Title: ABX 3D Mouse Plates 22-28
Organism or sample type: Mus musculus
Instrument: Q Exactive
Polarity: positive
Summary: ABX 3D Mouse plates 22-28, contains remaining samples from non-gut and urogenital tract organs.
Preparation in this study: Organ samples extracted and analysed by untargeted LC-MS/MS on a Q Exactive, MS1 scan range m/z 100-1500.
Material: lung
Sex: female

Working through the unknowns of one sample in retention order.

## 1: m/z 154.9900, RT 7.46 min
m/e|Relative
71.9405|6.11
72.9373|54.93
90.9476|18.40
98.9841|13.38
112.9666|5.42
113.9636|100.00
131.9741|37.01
Likely inorganic or metal-containing ion.

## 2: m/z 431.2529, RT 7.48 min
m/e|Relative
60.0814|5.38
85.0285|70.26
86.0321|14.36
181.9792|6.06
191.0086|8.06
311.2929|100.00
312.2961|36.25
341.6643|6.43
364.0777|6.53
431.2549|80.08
Ion formula probably C20H41NaO6P+. This scan alone may not settle the call.

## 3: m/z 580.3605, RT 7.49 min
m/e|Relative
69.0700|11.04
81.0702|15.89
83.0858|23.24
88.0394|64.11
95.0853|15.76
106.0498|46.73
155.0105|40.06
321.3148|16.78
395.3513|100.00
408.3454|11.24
Tentatively the lipid LPS 22:1 (C28H54NO9P, [M+H]+).
Fragment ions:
69.0700 C5H9+
81.0702 C6H9+
83.0858 C6H11+
88.0394 C3H6NO2+
95.0853 C7H11+
106.0498 C3H8NO3+
155.0105 C3H8O5P+
321.3148 C22H41O+
395.3513 C25H47O3+
408.3454 C25H46NO3+

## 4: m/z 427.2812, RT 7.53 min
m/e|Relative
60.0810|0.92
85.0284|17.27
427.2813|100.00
Ion formula probably C25H40NaO4+.
Fragment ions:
85.0284 C4H5O2+
427.2813 C25H40NaO4+ precursor

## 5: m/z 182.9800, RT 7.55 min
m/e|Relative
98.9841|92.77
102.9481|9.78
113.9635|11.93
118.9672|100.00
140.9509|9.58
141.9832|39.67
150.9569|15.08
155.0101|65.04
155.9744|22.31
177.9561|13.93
Likely inorganic or metal-containing ion.

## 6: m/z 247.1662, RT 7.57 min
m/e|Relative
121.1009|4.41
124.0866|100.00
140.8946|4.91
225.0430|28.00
Ion formula probably C12H19N6+. This scan alone may not settle the call.
Fragment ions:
124.0866 C6H10N3+

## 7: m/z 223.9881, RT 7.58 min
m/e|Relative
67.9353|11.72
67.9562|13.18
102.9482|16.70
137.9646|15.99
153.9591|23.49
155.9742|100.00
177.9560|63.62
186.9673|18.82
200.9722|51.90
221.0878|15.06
Likely inorganic or metal-containing ion.

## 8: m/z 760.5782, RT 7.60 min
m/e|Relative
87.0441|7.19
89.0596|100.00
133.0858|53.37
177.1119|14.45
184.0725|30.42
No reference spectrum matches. Formula: undetermined. Small ions: 133.0858 C6H13O3+, 89.0596 C4H9O2+, 87.0441 C4H7O2+. Commonly read as 133.0858 (polyethylene glycol unit), 89.0596 (polyethylene glycol unit), though other structures fit.

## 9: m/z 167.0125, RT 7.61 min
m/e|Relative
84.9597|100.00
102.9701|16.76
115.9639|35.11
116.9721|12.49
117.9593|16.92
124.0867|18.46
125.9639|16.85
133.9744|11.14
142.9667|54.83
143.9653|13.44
Likely inorganic or metal-containing ion.

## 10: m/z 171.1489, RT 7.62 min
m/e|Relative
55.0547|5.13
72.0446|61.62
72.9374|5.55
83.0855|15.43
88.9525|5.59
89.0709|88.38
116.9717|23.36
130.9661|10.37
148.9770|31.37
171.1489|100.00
[M+H]+ of C9H18N2O; best candidate, uncertain: 3-Cyclohexyl-1,1-dimethylurea, CN(C)C(=O)NC1CCCCC1.
Fragment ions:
55.0547 C4H7+
72.0446 C3H6NO+ loss of C6H13N
83.0855 C6H11+ loss of C3H8N2O
89.0709 C3H9N2O+ loss of C6H10
171.1489 C9H19N2O+ precursor
Structure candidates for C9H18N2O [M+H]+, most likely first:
3-Cyclohexyl-1,1-dimethylurea, CN(C)C(=O)NC1CCCCC1 (58%)
none of these (42%)

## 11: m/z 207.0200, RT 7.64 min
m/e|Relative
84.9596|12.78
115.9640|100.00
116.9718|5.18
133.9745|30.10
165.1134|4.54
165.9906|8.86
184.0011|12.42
Likely inorganic or metal-containing ion. This scan alone may not settle the call.

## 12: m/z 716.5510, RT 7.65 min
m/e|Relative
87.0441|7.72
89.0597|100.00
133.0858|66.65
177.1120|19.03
Ion C36H78NO12+, likely [M+NH4]+ of C36H74O12; structure open.
Fragment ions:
87.0441 C4H7O2+
89.0597 C4H9O2+
133.0858 C6H13O3+
177.1120 C8H17O4+
Structure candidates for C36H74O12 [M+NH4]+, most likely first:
CCCCCCCCCCCCCCOCCOCCOCCOCCOCCOCCOCCOCCOCCOCCOCCO (46%)
none of these (54%)

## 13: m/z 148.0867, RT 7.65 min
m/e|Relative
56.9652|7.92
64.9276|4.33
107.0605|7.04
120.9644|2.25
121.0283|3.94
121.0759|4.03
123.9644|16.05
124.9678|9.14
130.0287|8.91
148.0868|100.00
Ion formula probably C8H10N3+.

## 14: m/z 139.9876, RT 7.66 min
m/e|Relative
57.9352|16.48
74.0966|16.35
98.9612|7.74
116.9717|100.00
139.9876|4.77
Likely inorganic or metal-containing ion.

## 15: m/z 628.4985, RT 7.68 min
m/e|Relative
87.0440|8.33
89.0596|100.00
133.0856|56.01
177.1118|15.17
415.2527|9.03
Tentatively CCCCCCCCCCCCCCOCCOCCOCCOCCOCCOCCOCCOCCOCCO or a related isomer (C32H66O10, [M+NH4]+). Class: Organooxygen compounds.
Fragment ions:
87.0440 C4H7O2+
89.0596 C4H9O2+
133.0856 C6H13O3+
177.1118 C8H17O4+
415.2527 C18H39O10+
Structure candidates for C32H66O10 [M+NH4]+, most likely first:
CCCCCCCCCCCCCCOCCOCCOCCOCCOCCOCCOCCOCCOCCO (66%)
none of these (34%)

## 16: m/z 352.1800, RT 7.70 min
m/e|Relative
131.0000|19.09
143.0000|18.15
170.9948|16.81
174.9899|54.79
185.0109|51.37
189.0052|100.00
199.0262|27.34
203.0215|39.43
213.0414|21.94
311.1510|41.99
Likely metal adduct ion.

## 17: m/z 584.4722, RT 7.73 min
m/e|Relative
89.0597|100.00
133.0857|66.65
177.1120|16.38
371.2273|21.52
Tentatively CCCCCCCCCCCCCCOCCOCCOCCOCCOCCOCCOCCOCCO or a related isomer (C30H62O9, [M+NH4]+). Class: Organooxygen compounds.
Fragment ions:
89.0597 C4H9O2+
133.0857 C6H13O3+
177.1120 C8H17O4+
371.2273 C16H35O9+
Structure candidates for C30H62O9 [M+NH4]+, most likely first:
CCCCCCCCCCCCCCOCCOCCOCCOCCOCCOCCOCCOCCO (60%)
none of these (40%)

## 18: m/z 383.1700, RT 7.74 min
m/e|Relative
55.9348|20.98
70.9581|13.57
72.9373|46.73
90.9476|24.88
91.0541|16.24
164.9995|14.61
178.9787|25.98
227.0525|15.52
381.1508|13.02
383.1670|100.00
Reads as iron adduct ion (FeC13H33N3O6+).

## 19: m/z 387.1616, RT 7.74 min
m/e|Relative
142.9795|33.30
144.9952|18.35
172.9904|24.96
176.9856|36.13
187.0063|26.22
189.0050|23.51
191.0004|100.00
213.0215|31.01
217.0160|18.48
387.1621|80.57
Reads as calcium adduct ion (CaC16H31N2O4S+).

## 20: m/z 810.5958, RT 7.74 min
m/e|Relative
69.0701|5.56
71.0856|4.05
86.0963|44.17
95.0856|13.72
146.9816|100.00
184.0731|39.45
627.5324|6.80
Ion formula probably C46H85NO8P+. This scan alone may not settle the call. Some main peaks are unassigned, so the spectrum may be mixed.

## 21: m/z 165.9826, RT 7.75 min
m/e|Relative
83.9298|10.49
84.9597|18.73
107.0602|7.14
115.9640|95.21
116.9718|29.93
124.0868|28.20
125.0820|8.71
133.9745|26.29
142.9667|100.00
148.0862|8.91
Likely inorganic or metal-containing ion.

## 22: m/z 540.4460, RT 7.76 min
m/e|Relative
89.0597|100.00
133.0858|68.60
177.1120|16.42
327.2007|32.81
Tentatively CCCCCCCCCCCCCCOCCOCCOCCOCCOCCOCCOCCO or a related isomer (C28H58O8, [M+NH4]+). Class: Organooxygen compounds.
Fragment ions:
327.2007 C14H31O8+
Structure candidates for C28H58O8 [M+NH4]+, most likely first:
CCCCCCCCCCCCCCOCCOCCOCCOCCOCCOCCOCCO (61%)
none of these (39%)

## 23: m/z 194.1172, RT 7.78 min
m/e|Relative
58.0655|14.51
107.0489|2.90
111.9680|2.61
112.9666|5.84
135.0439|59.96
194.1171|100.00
[M]+ of C11H16NO2; best candidate, uncertain: (4-carboxyphenyl)methyl-trimethylazanium, C[N+](C)(C)Cc1ccc(C(=O)O)cc1.
Fragment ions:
58.0655 C3H8N+
107.0489 C7H7O+ loss of C4H9NO
135.0439 C8H7O2+ loss of C3H9N
194.1171 C11H16NO2+ precursor
Structure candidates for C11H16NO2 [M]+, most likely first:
(4-carboxyphenyl)methyl-trimethylazanium, C[N+](C)(C)Cc1ccc(C(=O)O)cc1 (57%)
(3-carboxyphenyl)methyl-trimethylazanium, C[N+](C)(C)Cc1cccc(C(=O)O)c1 (6%)
none of these (37%)

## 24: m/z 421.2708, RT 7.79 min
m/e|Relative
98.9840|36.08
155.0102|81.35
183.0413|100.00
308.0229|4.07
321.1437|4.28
Ion formula probably C21H42O6P+.
Fragment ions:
98.9840 H4O4P+
155.0102 C3H8O5P+
183.0413 C5H12O5P+

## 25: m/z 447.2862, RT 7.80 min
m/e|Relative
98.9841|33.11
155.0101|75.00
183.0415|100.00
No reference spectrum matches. Ranked ion formulas (unconfirmed): C23H44O6P+ 0.44.

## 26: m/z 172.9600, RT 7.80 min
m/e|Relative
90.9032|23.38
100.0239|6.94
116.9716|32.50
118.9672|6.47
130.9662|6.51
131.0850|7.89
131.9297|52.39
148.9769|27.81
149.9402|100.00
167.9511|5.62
Likely inorganic or metal-containing ion.

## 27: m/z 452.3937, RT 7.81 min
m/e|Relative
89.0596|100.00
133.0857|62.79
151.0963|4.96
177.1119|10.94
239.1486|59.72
Likely CCCCCCCCCCCCCCOCCOCCOCCOCCOCCO or a close isomer (C24H50O6, [M+NH4]+). Class: Organooxygen compounds.
Fragment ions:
151.0963 C6H15O4+
239.1486 C10H23O6+
Structure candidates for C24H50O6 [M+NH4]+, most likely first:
CCCCCCCCCCCCCCOCCOCCOCCOCCOCCO (75%)
none of these (25%)

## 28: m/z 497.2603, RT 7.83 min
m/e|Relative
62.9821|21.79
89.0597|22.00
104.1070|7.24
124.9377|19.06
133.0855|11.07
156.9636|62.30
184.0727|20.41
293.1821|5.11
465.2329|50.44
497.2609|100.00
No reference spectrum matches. Formula: undetermined. Small ions: 133.0855 C6H13O3+, 104.1070 C5H14NO+, 89.0597 C4H9O2+. Commonly read as 133.0855 (polyethylene glycol unit), 89.0597 (polyethylene glycol unit), though other structures fit.

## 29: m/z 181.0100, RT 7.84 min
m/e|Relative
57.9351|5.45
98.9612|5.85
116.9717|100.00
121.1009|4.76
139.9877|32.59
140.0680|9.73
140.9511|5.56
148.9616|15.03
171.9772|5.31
Likely inorganic or metal-containing ion.

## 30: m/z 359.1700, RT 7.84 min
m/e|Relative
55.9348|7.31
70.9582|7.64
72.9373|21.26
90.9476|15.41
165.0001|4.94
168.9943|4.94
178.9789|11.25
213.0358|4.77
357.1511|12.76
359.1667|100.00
Reads as iron adduct ion (FeC17H35O2S+).

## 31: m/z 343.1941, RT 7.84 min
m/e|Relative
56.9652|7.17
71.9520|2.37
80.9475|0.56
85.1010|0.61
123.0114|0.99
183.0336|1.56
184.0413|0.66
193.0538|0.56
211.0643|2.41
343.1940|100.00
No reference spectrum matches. Formula: undetermined. Small ions: 85.1010 C6H13+.

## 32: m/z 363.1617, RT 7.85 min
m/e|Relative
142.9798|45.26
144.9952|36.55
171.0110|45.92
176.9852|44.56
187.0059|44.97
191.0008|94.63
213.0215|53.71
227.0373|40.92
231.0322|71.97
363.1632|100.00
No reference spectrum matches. Ranked ion formulas (unconfirmed): C20H25ClFN2O+ 0.22.

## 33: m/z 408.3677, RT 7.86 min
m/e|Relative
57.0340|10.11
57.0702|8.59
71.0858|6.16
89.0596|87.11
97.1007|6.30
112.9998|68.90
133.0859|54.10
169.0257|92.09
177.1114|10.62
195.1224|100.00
Ion formula probably C22H50NO5+.
Fragment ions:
57.0340 C3H5O+
57.0702 C4H9+
71.0858 C5H11+
97.1007 C7H13+
195.1224 C8H19O5+
Structure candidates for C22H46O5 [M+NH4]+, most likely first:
2-[2-[2-(2-tetradecoxyethoxy)ethoxy]ethoxy]ethanol, CCCCCCCCCCCCCCOCCOCCOCCOCCO (28%)
CCCCCCCCCCCCC(C)OCCOCCOCCOCCO (in silico) (3%)
none of these (69%)

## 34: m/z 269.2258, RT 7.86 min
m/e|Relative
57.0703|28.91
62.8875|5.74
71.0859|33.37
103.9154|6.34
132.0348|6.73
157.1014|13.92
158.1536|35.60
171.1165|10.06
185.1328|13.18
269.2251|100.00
Ion formula C20H29+; adduct and structure open.
Fragment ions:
57.0703 C4H9+
71.0859 C5H11+
157.1014 C12H13+
171.1165 C13H15+ loss of C7H14
185.1328 C14H17+ loss of C6H12
269.2251 C20H29+ precursor
